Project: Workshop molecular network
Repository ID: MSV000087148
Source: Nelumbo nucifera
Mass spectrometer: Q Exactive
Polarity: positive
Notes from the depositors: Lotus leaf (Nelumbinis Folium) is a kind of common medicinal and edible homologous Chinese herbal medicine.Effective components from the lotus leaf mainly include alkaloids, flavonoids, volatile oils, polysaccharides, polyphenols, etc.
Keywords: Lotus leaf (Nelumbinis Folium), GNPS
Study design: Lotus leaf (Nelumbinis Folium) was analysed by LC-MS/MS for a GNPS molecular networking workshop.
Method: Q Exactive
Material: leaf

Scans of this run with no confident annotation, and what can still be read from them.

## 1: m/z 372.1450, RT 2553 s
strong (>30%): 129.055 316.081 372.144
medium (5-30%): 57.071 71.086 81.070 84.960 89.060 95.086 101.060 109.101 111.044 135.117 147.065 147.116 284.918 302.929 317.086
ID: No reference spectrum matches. Formula candidates: C20H22NO6+ (63% of fragment height). Fragments with one fitting formula: 135.117 C10H15+, 129.055 C6H9O3+, 111.044 C6H7O2+, 109.101 C8H13+, 101.060 C5H9O2+, 95.086 C7H11+, 89.060 C4H9O2+, 81.070 C6H9+, 71.086 C5H11+. Commonly read as 89.060 (polyethylene glycol unit), though other structures fit.

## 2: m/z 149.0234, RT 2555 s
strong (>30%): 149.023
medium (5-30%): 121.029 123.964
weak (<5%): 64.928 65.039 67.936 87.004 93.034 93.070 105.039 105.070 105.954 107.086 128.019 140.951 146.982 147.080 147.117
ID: Best ion formula, uncertain: C8H5O3+. May be an in-source fragment.

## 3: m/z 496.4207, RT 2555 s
strong (>30%): 89.060 133.086
medium (5-30%): 57.071 [C4H9+] 71.086 [C5H11+] 81.070 [C6H9+] 85.101 [C6H13+] 90.064 95.086 [C7H11+] 109.101 [C8H13+] 177.112 219.174 [C15H23O+] 317.178 331.157 349.166
weak (<5%): 69.071 [C5H9+] 87.044 [C4H7O2+] 93.070 [C7H9+] 149.132 [C11H17+]
ID: Best ion formula, uncertain: C26H58NO7+. The call may need more than this one scan. Estimated probability 0.58.
Structure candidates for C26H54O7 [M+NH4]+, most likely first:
3,6,9,12,15,18-Hexaoxadotriacontan-1-ol, CCCCCCCCCCCCCCOCCOCCOCCOCCOCCOCCO: 0.15
CCCCCCCCCCCCC(C)OCCOCCOCCOCCOCCOCCO (in silico): 0.03
none of these: 0.82

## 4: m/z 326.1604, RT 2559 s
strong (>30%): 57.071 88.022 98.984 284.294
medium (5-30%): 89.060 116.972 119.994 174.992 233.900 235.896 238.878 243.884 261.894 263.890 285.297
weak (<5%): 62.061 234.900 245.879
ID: Best ion formula, uncertain: C17H28NOS2+. Much of the strong signal is not assigned to this ion.

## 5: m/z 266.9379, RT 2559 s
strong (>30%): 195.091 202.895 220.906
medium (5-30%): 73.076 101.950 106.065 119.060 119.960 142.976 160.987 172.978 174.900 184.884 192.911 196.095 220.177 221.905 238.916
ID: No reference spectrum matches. No confident formula.

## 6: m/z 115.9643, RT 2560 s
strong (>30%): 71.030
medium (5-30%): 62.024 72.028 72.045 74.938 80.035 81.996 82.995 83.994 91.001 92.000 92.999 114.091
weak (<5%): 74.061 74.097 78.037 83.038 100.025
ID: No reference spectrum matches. No confident formula.

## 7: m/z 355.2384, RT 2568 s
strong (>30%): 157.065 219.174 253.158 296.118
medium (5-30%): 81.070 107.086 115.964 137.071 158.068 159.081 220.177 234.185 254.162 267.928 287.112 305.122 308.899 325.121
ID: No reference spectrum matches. Formula candidates: C22H31N2O2+ (48% of fragment height). Fragments with one fitting formula: 157.065 C11H9O+, 137.071 C7H9N2O+, 107.086 C8H11+, 81.070 C6H9+.

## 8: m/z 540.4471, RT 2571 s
strong (>30%): 89.060 133.086 219.173
medium (5-30%): 57.071 [C4H9+] 71.086 [C5H11+] 85.101 [C6H13+] 90.063 177.112 220.177 324.170
weak (<5%): 78.975 81.070 95.086 [C7H11+] 99.044 300.062 303.247 306.160 418.727
ID: Tentatively CCCCCCCCCCCCCCOCCOCCOCCOCCOCCOCCOCCO or a related isomer (C28H58O8, [M+NH4]+). Class: Organooxygen compounds. Estimated probability 0.51.
Structure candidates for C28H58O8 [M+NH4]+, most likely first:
CCCCCCCCCCCCCCOCCOCCOCCOCCOCCOCCOCCO: 0.33
none of these: 0.67

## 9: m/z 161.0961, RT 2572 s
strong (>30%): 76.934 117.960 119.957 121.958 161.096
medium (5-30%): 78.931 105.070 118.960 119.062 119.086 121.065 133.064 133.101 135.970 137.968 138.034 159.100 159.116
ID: Best ion formula, uncertain: C11H13O+. May be an in-source fragment. Much of the strong signal is not assigned to this ion.

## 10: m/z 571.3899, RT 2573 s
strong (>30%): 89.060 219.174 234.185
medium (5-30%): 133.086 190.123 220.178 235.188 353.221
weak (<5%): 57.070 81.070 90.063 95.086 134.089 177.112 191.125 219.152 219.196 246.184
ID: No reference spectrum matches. No confident formula. Fragments with one fitting formula: 133.086 C6H13O3+, 89.060 C4H9O2+. Commonly read as 133.086 (polyethylene glycol unit), 89.060 (polyethylene glycol unit), though other structures fit.

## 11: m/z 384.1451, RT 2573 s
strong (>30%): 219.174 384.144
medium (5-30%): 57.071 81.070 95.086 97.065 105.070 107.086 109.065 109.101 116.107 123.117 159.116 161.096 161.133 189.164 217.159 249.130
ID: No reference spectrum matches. Formula candidates: C22H26NOS2+ (86% of fragment height). If right, neutral C22H25NOS2, [M+H]+. Under C22H26NOS2+: assigned ions: 249.130 C15H21OS+, 217.159 C15H21O+, 189.164 C14H21+, 161.133 C12H17+, 161.096 C11H13O+, 159.116 C12H15+, 123.117 C9H15+, 116.107 C6H14NO+, 109.101 C8H13+, 109.065 C7H9O+, 107.086 C8H11+, 105.070 C8H9+, 97.065 C6H9O+, 95.086 C7H11+, 81.070 C6H9+, 57.071 C4H9+.

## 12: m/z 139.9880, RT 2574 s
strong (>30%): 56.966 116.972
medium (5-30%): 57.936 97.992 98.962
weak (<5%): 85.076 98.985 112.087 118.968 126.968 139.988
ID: Likely inorganic or metal-containing ion. Estimated probability 0.80.

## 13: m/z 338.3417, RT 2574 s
strong (>30%): 57.071 [C4H9+] 69.071 [C5H9+] 83.086 [C6H11+] 88.022 97.102 [C7H13+]
medium (5-30%): 67.055 [C5H7+] 71.086 [C5H11+] 81.070 [C6H9+] 85.102 [C6H13+] 95.086 [C7H11+] 109.101 [C8H13+] 111.117 [C8H15+] 114.091 [C6H12NO+] 121.101 [C9H13+] 123.117 [C9H15+] 135.117 [C10H15+] 149.132 [C11H17+] 338.340 [C22H44NO+ precursor]
ID: The ion is C22H44NO+. Class: Fatty Acyls. Estimated probability 1.00.

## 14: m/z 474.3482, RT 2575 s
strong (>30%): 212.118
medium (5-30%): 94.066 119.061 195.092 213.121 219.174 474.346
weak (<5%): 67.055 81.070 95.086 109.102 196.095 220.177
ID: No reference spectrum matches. No confident formula. Fragments with one fitting formula: 119.061 C7H7N2+, 94.066 C6H8N+.

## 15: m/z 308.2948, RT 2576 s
strong (>30%): 72.045 [C3H6NO+] 202.895 220.906 308.294 [C20H38NO+ precursor]
medium (5-30%): 55.055 [C4H7+] 69.071 [C5H9+] 81.070 [C6H9+] 83.086 [C6H11+] 95.086 [C7H11+] 97.102 [C7H13+] 109.101 [C8H13+] 114.092 [C6H12NO+] 128.107 [C7H14NO+] 142.123 [C8H16NO+] 156.138 [C9H18NO+] 184.885 238.917 254.154
ID: Tentatively the lipid FA 18:2 amide of dimethylamine (C20H37NO, [M+H]+). Estimated probability 0.51.

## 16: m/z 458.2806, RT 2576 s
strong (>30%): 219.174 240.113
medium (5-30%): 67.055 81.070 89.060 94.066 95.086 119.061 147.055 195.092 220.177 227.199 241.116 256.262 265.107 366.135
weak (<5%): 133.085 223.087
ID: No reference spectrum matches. No confident formula. Fragments with one fitting formula: 119.061 C7H7N2+, 95.086 C7H11+, 94.066 C6H8N+, 89.060 C4H9O2+, 81.070 C6H9+.

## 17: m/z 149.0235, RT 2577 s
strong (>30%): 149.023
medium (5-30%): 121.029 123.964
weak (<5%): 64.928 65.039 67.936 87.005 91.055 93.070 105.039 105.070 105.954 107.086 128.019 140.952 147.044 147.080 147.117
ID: Best ion formula, uncertain: C8H5O3+. May be an in-source fragment.

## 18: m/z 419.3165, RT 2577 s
strong (>30%): 57.071 [C4H9+] 71.086 [C5H11+] 85.102 [C6H13+] 149.023 [C8H5O3+]
medium (5-30%): 69.070 [C5H9+] 81.070 [C6H9+] 89.060 93.070 [C7H9+] 95.086 [C7H11+] 97.102 [C7H13+] 99.044 [C5H7O2+] 106.065 109.102 [C8H13+] 121.101 [C9H13+] 155.010 212.119 [C15H16O+•] 219.175 [C15H23O+] 297.066
ID: Likely formula C26H42O4 ([M+H]+, ion C26H43O4+). Class: Benzene and substituted derivatives. Estimated probability 0.92.
Structure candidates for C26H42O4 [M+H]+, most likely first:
Diisononyl phthalate, CC(C)CCCCCCOC(=O)c1ccccc1C(=O)OCCCCCCC(C)C: 0.30
Bis(3,5,5-trimethylhexyl) phthalate, CC(CCOC(=O)c1ccccc1C(=O)OCCC(C)CC(C)(C)C)CC(C)(C)C: 0.05
bis(2,4-dimethylheptyl) benzene-1,2-dicarboxylate, CCCC(C)CC(C)COC(=O)c1ccccc1C(=O)OCC(C)CC(C)CCC: 0.03
none of these: 0.62

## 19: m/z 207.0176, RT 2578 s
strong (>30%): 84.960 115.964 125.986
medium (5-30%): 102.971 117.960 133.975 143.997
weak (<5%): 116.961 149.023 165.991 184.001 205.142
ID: Likely inorganic or metal-containing ion. Estimated probability 0.80.

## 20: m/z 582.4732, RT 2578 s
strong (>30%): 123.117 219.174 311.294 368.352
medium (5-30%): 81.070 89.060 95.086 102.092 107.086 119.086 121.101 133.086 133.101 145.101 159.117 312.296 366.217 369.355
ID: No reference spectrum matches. No confident formula. Fragments with one fitting formula: 145.101 C11H13+, 133.101 C10H13+, 133.086 C6H13O3+, 123.117 C9H15+, 121.101 C9H13+, 119.086 C9H11+, 107.086 C8H11+, 102.092 C5H12NO+, 95.086 C7H11+, 89.060 C4H9O2+, 81.070 C6H9+. Commonly read as 133.086 (polyethylene glycol unit), 89.060 (polyethylene glycol unit), though other structures fit.

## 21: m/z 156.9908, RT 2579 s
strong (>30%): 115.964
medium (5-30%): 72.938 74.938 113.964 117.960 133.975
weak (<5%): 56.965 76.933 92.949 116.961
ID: Likely inorganic or metal-containing ion. Estimated probability 0.80.

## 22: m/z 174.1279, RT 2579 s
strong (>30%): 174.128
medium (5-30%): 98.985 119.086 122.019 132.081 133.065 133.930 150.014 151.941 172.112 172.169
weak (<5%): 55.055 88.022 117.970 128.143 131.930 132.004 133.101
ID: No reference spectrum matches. No confident formula. Mass differences fit C3H6 to 132.081. Fragments with one fitting formula: 172.112 C12H14N+, 133.101 C10H13+, 132.081 C9H10N+, 119.086 C9H11+.

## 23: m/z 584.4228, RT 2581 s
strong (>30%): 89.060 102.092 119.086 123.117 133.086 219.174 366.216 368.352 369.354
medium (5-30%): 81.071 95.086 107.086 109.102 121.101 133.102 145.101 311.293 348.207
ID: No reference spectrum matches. No confident formula. Fragments with one fitting formula: 145.101 C11H13+, 133.102 C10H13+, 133.086 C6H13O3+, 123.117 C9H15+, 121.101 C9H13+, 119.086 C9H11+, 109.102 C8H13+, 107.086 C8H11+, 102.092 C5H12NO+, 95.086 C7H11+, 89.060 C4H9O2+. Commonly read as 133.086 (polyethylene glycol unit), 89.060 (polyethylene glycol unit), though other structures fit.

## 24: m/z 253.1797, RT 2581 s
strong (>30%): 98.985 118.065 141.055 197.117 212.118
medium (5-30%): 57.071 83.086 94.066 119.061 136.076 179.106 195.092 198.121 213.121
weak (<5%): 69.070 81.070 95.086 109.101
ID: Likely formula C15H24O3 ([M+H]+, ion C15H25O3+). Much of the strong signal is not assigned to this ion.

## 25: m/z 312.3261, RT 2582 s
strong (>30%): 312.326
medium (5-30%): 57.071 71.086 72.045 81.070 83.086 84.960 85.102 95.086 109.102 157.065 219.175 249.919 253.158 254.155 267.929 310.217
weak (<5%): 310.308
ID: Likely formula C20H41NO ([M+H]+, ion C20H42NO+).
